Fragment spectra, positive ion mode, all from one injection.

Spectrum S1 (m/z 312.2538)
81.070	26 C6H9+
93.070	10 C7H9+
95.086	19 C7H11+
97.065	7 C6H9O+
97.101	8 C7H13+
107.085	9 C8H11+
109.101	9 C8H13+
119.086	8 C9H11+ (loss of C9H23NO3)
121.101	62 C9H13+ (loss of C9H21NO3)
123.117	12 C9H15+ (loss of C9H19NO3)
135.117	24 C10H15+ (loss of C8H19NO3)
139.111	43 C9H15O+ (loss of C9H19NO2)
185.116	10 C10H17O3+ (loss of C8H17N)
203.128	95
203.179	12 C15H23+ (loss of C3H11NO3)
221.190	35 C15H25O+ (loss of C3H9NO2)
235.206	37 C16H27O+ (loss of C2H7NO2)
259.206	10 C18H27O+ (loss of 2 H2O + NH3)
277.216	46 C18H29O2+ (loss of H2O + NH3)
294.243	10 C18H32NO2+ (loss of H2O)
295.228	15 C18H31O3+ (loss of NH3)
312.253	100 precursor
What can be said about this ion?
The ion is C18H34NO3+. Eluted at 3.3 min.

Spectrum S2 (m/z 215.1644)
81.070	30 C6H9+ (loss of C6H14O3)
83.049	5 C5H7O+ (loss of C7H16O2)
83.086	8 C6H11+ (loss of C6H12O3)
85.065	4
91.054	7 C7H7+ (loss of C5H16O3)
93.070	11 C7H9+ (loss of C5H14O3)
95.085	53 C7H11+ (loss of C5H12O3)
97.065	8 C6H9O+ (loss of C6H14O2)
97.101	6 C7H13+ (loss of C5H10O3)
105.070	17 C8H9+ (loss of C4H14O3)
107.085	5 C8H11+ (loss of C4H12O3)
109.101	7 C8H13+ (loss of C4H10O3)
119.086	31 C9H11+ (loss of C3H12O3)
121.101	9 C9H13+ (loss of C3H10O3)
123.080	7
133.101	33 C10H13+ (loss of C2H10O3)
135.117	19 C10H15+ (loss of C2H8O3)
137.133	18 C10H17+ (loss of C2H6O3)
151.111	4
161.132	100 C12H17+ (loss of 3 H2O)
179.143	57 C12H19O+ (loss of 2 H2O)
198.091	5
What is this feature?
Likely formula C12H22O3 ([M+H]+, ion C12H23O3+). Eluted at 2.8 min.

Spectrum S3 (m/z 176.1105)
89.042	24 C4H9S+ (loss of C4H9NO)
100.076	2
106.068	17 C4H12NS+ (loss of C4H6O)
125.002	3
128.107	100 C7H14NO+ (loss of CH4S)
130.065	3
176.110	2 precursor
What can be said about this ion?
Tentatively N-(3-methylsulfanylpropyl)butanamide, CCCC(=O)NCCCSC (C8H17NOS, [M+H]+). Eluted at 2.7 min.
Ranked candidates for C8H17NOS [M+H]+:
N-(3-methylsulfanylpropyl)butanamide, CCCC(=O)NCCCSC: 0.59
2-methyl-N-(3-methylsulfanylpropyl)propanamide, CSCCCNC(=O)C(C)C: 0.26
none of these: 0.15

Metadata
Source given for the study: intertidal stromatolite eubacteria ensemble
Mass spectrometer: Q Exactive
Preparation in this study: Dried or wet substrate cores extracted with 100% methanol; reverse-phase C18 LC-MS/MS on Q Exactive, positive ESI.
Time: day 2
Core depth: top
Extract: methanol (100%)
Method: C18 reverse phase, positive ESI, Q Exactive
Material: stromatolite substrate core
Setting: Middle of pool
Project: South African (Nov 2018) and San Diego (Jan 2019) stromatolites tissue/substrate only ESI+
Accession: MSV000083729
